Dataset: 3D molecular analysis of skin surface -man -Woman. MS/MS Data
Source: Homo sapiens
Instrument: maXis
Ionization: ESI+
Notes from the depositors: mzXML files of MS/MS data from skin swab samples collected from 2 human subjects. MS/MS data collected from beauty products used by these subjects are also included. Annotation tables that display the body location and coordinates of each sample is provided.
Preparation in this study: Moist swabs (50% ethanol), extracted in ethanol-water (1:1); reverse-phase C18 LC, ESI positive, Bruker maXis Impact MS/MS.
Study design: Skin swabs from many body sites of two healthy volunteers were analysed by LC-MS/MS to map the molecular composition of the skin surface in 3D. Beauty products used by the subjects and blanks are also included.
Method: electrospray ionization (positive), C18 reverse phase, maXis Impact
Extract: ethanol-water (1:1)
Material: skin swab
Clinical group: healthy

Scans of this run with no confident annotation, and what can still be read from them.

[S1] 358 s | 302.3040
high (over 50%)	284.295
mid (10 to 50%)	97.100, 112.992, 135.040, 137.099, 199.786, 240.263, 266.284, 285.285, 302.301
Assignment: Ion formula probably C18H40NO2+.

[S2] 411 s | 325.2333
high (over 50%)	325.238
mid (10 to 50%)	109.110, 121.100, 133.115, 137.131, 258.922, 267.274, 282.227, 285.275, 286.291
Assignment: Ion formula probably C17H34NaO4+. Another ion of the same compound would help confirm this. Some main peaks are unassigned, so the spectrum may be mixed.

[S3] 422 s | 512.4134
high (over 50%)	495.387 [C26H55O8+ loss of NH3], 512.414 [C26H58NO8+ precursor]
mid (10 to 50%)	177.111 [C8H17O4+], 221.135, 257.245, 301.273, 327.202 [C14H31O8+ loss of C12H27N], 328.203, 363.301, 496.391
Assignment: [M+NH4]+ of C26H54O8; a weak lead is Dodecylheptaglycol, CCCCCCCCCCCCOCCOCCOCCOCCOCCOCCOCCO or something close to it. Likely class: Organooxygen compounds. This scan alone may not settle the call. Estimated probability 0.52.
Ranked candidates for C26H54O8 [M+NH4]+: Dodecylheptaglycol, CCCCCCCCCCCCOCCOCCOCCOCCOCCOCCOCCO: 52%; none of these: 48%

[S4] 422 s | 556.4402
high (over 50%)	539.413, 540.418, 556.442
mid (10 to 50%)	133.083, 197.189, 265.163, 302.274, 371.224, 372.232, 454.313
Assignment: Ion formula probably C28H62NO9+. Another ion of the same compound would help confirm this.

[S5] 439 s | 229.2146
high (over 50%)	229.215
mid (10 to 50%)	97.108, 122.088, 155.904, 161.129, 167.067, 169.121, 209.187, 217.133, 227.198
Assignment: Ion formula probably C14H29O2+. This scan alone may not settle the call.

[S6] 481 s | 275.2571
high (over 50%)	257.247 [C16H33O2+ loss of H2O]
mid (10 to 50%)	121.100 [C9H13+ loss of C7H22O3], 139.112 [C9H15O+ loss of C7H20O2], 187.165, 258.250, 273.116, 273.143, 275.256 [C16H35O3+ precursor]
low (up to 10%)	140.957
Assignment: C16H35O3+; most likely C16H34O3 as [M+H]+. No structure assigned. Estimated probability 0.82.

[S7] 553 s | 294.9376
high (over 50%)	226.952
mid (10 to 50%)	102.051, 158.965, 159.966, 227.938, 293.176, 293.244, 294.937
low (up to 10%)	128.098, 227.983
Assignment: Reads as inorganic or metal-containing ion. Estimated probability 0.80.

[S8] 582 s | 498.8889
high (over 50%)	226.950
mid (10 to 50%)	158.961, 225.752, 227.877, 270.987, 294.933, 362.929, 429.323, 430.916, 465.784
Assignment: Reads as inorganic or metal-containing ion. Estimated probability 0.65.
